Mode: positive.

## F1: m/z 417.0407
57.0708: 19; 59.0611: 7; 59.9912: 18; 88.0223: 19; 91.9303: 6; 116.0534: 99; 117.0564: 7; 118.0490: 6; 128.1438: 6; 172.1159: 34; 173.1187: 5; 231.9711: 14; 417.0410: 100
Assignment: Formula candidates: C13H18N2NaO8S2+ (score 0.20, explains 89%). Small ions: 128.1438 C8H18N+, 59.0611 C2H7N2+, 57.0708 C4H9+. Eluted at 3.7 min.

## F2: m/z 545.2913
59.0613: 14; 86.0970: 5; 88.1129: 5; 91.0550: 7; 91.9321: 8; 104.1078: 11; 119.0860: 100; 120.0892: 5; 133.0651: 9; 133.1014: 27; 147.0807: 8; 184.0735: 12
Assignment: Small ions: 119.0860 C9H11+, 104.1078 C5H14NO+, 91.0550 C7H7+, 59.0613 C2H7N2+. Eluted at 4.5 min.

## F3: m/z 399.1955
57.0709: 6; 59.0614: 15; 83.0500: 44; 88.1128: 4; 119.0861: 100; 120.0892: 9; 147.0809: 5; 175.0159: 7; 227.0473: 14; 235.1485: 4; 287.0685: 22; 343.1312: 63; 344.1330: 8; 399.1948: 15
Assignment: Small ions: 119.0861 C9H11+, 59.0614 C2H7N2+, 57.0709 C4H9+. Eluted at 2.5 min.

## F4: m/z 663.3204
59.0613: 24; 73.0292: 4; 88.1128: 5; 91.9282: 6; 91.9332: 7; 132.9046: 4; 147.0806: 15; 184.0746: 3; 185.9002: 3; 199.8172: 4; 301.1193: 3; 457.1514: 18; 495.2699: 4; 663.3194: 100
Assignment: Small ions: 88.1128 C5H14N+, 73.0292 C3H5O2+, 59.0613 C2H7N2+. Eluted at 4.6 min.

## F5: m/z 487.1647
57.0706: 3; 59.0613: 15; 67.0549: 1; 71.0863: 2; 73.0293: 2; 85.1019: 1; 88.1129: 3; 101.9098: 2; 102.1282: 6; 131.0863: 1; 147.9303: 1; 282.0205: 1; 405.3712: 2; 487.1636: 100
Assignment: Small ions: 131.0863 C10H11+, 102.1282 C6H16N+, 88.1129 C5H14N+, 85.1019 C6H13+, 73.0293 C3H5O2+, 71.0863 C5H11+, 67.0549 C5H7+, 59.0613 C2H7N2+, 57.0706 C4H9+. Eluted at 4.6 min.

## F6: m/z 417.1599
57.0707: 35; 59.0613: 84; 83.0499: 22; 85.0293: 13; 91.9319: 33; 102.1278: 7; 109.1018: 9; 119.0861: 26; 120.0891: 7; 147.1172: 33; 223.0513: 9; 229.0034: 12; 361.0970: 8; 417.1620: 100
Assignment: C19H31O6P2+; most likely C19H30O6P2 as [M+H]+. No structure assigned. A better scan would help confirm this. Estimated probability 0.75. Eluted at 3.1 min.
Peak assignments: 417.1620 C19H31O6P2+ (precursor); 361.0970 C15H23O6P2+ (C4H8 lost); 229.0034 C5H11O6P2+ (C14H20 lost); 223.0513 C4H17O6P2+ (C15H14 lost); 147.1172 C11H15+; 119.0861 C9H11+; 109.1018 C8H13+; 85.0293 C4H5O2+; 83.0499 C5H7O+; 57.0707 C4H9+
Possible structures for C19H30O6P2 [M+H]+ (probability): CC(C)(C)c1ccc(OP2OCC3(COP(O)OC3)CO2)c(C(C)(C)C)c1 (28%); none of these (72%)

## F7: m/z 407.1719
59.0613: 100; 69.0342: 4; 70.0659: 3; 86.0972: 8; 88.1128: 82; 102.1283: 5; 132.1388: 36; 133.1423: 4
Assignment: Formula candidates: C22H23N4O4+ (score 0.18, explains 88%). Small ions: 132.1388 C7H18NO+, 102.1283 C6H16N+, 88.1128 C5H14N+, 86.0972 C5H12N+, 59.0613 C2H7N2+. Eluted at 1.9 min.

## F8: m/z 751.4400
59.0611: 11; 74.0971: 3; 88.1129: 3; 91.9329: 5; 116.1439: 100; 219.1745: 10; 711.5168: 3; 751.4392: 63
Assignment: Ion formula C42H64NaO10+; adduct and structure open. This ion alone may not settle the call. Some main peaks are unassigned, so the spectrum may be mixed. Eluted at 4.1 min.

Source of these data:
Sample origin: Homo sapiens
Mass spectrometer: Q-Exactive
Preparation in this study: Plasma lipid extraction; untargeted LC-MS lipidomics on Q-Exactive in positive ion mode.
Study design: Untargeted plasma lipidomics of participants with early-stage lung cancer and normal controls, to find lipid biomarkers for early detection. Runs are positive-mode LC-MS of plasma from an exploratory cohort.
Material: plasma
Clinical group: early-stage lung cancer
Method: positive mode LC-MS, Q-Exactive
Study: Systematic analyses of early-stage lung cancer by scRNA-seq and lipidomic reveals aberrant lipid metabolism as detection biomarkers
